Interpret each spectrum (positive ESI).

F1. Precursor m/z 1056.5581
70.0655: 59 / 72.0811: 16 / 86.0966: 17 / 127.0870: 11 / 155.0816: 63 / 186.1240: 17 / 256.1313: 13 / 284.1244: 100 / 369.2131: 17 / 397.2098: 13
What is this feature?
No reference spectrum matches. Formula: undetermined. Fragments with one fitting formula: 155.0816 C7H11N2O2+, 127.0870 C6H11N2O+, 86.0966 C5H12N+, 72.0811 C4H10N+, 70.0655 C4H8N+. Commonly read as 86.0966 (leucine or isoleucine immonium), 70.0655 (proline immonium), though other structures fit. Retention time: 381 s.

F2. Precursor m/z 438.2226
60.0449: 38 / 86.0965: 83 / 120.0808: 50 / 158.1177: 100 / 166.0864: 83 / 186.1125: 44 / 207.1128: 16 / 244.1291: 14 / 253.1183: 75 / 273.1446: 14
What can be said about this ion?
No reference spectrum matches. Ranked ion formulas (unconfirmed): C21H32N3O7+ (95% of fragment height). Fragments with one fitting formula: 158.1177 C8H16NO2+, 120.0808 C8H10N+, 86.0965 C5H12N+, 60.0449 C2H6NO+. Commonly read as 120.0808 (phenylalanine immonium), 86.0965 (leucine or isoleucine immonium), though other structures fit. Retention time: 461 s.

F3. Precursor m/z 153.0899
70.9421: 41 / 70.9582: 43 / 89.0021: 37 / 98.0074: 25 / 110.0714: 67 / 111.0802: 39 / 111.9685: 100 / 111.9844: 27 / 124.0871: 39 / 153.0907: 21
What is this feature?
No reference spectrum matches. Formula: undetermined. Neutral losses: C2H2O to 111.0802. Fragments with one fitting formula: 124.0871 C6H10N3+, 111.0802 C7H11O+, 110.0714 C5H8N3+. Commonly read as 110.0714 (histidine immonium), though other structures fit. Retention time: 36 s.

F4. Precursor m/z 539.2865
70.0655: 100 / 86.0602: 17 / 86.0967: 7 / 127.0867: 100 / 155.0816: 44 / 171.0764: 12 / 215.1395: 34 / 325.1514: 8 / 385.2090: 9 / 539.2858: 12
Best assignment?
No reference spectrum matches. Ranked ion formulas (unconfirmed): C29H39N4O6+ (88% of fragment height). Fragments with one fitting formula: 171.0764 C7H11N2O3+, 155.0816 C7H11N2O2+, 127.0867 C6H11N2O+, 86.0967 C5H12N+, 86.0602 C4H8NO+, 70.0655 C4H8N+. Commonly read as 70.0655 (proline immonium), though other structures fit. Retention time: 79 s.

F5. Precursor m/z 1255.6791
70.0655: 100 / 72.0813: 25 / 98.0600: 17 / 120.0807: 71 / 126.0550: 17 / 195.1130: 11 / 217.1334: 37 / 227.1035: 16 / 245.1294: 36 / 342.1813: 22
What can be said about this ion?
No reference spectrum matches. Formula: undetermined. Fragments with one fitting formula: 126.0550 C6H8NO2+, 120.0807 C8H10N+, 98.0600 C5H8NO+, 72.0813 C4H10N+, 70.0655 C4H8N+. Commonly read as 120.0807 (phenylalanine immonium), 70.0655 (proline immonium), though other structures fit. Retention time: 432 s.

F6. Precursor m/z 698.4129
70.0655: 100 C4H8N+ / 72.0811: 13 C4H10N+ / 86.0966: 16 C5H12N+ / 101.0710: 11 C4H9N2O+ / 183.1494: 49 C10H19N2O+ / 211.1443: 31 C11H19N2O2+ / 217.1185: 37 C9H17N2O4+ / 226.1189: 13 C10H16N3O3+ / 294.1811: 11 C15H24N3O3+ / 312.1918: 30 C15H26N3O4+
What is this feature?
Likely formula C32H55N7O10 ([M+H]+, ion C32H56N7O10+). Retention time: 72 s.

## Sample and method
Species: Bacteroides thetaiotaomicron
Mass spectrometer: Q Exactive
Sample: extract: C18 SPE, methanol-water (1:1); treatment: Cheese extract; time: 0 h; method: C18 reverse phase, positive mode, Q Exactive; medium: PSB; strain: VPI-5482
Title: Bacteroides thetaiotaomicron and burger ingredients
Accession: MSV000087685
